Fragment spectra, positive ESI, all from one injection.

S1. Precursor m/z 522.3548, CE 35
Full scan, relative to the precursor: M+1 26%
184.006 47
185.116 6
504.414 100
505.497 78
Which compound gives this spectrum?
Ion formula probably C26H53NO7P+. This scan alone may not settle the call. Some main peaks are unassigned, so the spectrum may be mixed. Retention time: 93.5 min.

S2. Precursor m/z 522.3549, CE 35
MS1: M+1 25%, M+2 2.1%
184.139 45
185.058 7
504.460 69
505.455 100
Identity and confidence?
Ion formula probably C26H53NO7P+. This scan alone may not settle the call. Some main peaks are unassigned, so the spectrum may be mixed. Retention time: 93.3 min.

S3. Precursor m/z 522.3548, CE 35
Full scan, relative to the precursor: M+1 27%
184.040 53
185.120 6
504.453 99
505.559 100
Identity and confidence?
Ion formula probably C26H53NO7P+. Some main peaks are unassigned, so the spectrum may be mixed. Retention time: 93.1 min.

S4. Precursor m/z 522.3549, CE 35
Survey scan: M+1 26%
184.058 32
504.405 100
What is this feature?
Ion formula probably C26H53NO7P+. This scan alone may not settle the call. Some main peaks are unassigned, so the spectrum may be mixed. Retention time: 93.3 min.

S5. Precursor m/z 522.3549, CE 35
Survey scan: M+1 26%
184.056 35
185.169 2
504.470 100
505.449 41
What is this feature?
Ion formula probably C26H53NO7P+. This scan alone may not settle the call. Some main peaks are unassigned, so the spectrum may be mixed. Retention time: 93.4 min.

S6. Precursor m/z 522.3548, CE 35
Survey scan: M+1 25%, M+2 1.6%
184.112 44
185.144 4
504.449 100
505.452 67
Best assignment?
Ion formula probably C26H53NO7P+. This scan alone may not settle the call. Some main peaks are unassigned, so the spectrum may be mixed. Retention time: 93.5 min.

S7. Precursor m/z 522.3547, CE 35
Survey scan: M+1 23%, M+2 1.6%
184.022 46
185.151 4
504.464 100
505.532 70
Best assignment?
Ion formula probably C26H53NO7P+. This scan alone may not settle the call. Some main peaks are unassigned, so the spectrum may be mixed. Retention time: 93.0 min.

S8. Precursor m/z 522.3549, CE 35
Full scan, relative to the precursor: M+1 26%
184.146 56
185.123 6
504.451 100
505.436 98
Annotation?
Ion formula probably C26H53NO7P+. This scan alone may not settle the call. Some main peaks are unassigned, so the spectrum may be mixed. Retention time: 93.3 min.

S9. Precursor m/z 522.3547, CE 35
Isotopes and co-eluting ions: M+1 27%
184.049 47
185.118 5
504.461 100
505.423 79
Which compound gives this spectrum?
Ion formula probably C26H53NO7P+. This scan alone may not settle the call. Some main peaks are unassigned, so the spectrum may be mixed. Retention time: 93.5 min.

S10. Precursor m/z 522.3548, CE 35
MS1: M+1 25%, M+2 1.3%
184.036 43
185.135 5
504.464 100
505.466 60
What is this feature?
Ion formula probably C26H53NO7P+. This scan alone may not settle the call. Some main peaks are unassigned, so the spectrum may be mixed. Retention time: 93.1 min.

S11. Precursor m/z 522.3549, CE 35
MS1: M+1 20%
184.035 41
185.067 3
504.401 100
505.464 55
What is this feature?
Ion formula probably C26H53NO7P+. This scan alone may not settle the call. Some main peaks are unassigned, so the spectrum may be mixed. Retention time: 93.4 min.

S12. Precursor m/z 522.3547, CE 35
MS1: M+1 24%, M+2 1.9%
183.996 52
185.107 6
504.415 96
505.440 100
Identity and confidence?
Ion formula probably C26H53NO7P+. This scan alone may not settle the call. Some main peaks are unassigned, so the spectrum may be mixed. Retention time: 93.2 min.

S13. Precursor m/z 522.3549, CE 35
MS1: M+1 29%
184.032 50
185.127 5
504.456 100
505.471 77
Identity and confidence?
Ion formula probably C26H53NO7P+. This scan alone may not settle the call. Some main peaks are unassigned, so the spectrum may be mixed. Retention time: 93.3 min.

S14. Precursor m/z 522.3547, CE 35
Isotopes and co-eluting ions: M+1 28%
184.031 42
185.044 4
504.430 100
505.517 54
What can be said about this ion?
Ion formula probably C26H53NO7P+. Some main peaks are unassigned, so the spectrum may be mixed. Retention time: 93.2 min.

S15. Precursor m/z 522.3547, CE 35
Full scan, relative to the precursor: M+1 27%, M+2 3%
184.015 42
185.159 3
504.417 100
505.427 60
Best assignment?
Ion formula probably C26H53NO7P+. This scan alone may not settle the call. Some main peaks are unassigned, so the spectrum may be mixed. Retention time: 93.1 min.

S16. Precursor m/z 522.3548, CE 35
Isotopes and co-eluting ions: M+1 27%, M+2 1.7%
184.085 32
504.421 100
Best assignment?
Ion formula probably C26H53NO7P+. This scan alone may not settle the call. Some main peaks are unassigned, so the spectrum may be mixed. Retention time: 93.4 min.

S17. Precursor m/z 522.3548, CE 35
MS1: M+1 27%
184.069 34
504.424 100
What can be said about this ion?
Ion formula probably C26H53NO7P+. Some main peaks are unassigned, so the spectrum may be mixed. Retention time: 93.1 min.

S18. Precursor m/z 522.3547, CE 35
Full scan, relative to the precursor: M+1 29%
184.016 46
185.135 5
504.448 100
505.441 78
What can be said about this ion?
Ion formula probably C26H53NO7P+. This scan alone may not settle the call. Some main peaks are unassigned, so the spectrum may be mixed. Retention time: 93.0 min.

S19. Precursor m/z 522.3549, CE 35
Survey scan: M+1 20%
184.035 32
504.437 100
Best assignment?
Ion formula probably C26H53NO7P+. This scan alone may not settle the call. Some main peaks are unassigned, so the spectrum may be mixed. Retention time: 93.4 min.

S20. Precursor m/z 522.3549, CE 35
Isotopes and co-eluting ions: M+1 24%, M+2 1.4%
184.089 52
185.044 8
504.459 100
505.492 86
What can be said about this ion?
Ion formula probably C26H53NO7P+. This scan alone may not settle the call. Some main peaks are unassigned, so the spectrum may be mixed. Retention time: 93.2 min.

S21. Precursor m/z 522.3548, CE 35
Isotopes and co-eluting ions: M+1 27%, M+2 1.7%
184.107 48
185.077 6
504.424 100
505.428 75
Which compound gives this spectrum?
Ion formula probably C26H53NO7P+. This scan alone may not settle the call. Some main peaks are unassigned, so the spectrum may be mixed. Retention time: 93.4 min.

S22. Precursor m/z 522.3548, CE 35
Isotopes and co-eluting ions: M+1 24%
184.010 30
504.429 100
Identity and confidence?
Ion formula probably C26H53NO7P+. This scan alone may not settle the call. Some main peaks are unassigned, so the spectrum may be mixed. Retention time: 93.0 min.

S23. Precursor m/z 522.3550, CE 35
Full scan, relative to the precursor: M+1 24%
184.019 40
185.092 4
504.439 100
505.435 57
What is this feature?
Ion formula probably C26H53NO7P+. This scan alone may not settle the call. Some main peaks are unassigned, so the spectrum may be mixed. Retention time: 93.5 min.

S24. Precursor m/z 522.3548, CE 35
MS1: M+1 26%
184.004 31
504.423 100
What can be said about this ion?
Ion formula probably C26H53NO7P+. This scan alone may not settle the call. Some main peaks are unassigned, so the spectrum may be mixed. Retention time: 93.5 min.

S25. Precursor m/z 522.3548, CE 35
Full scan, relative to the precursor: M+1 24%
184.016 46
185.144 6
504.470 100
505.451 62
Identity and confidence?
Ion formula probably C26H53NO7P+. This scan alone may not settle the call. Some main peaks are unassigned, so the spectrum may be mixed. Retention time: 93.0 min.

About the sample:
Listed for the study as a whole: Petroselinum crispum, blank sample
Instrument: LTQ-FT (Thermo Fisher Scientific)
Sample metadata: tissue: shoot; treatment: cultivation shelf grown; organism: Petroselinum crispum
Study: LC-MS analysis of parsley
Repository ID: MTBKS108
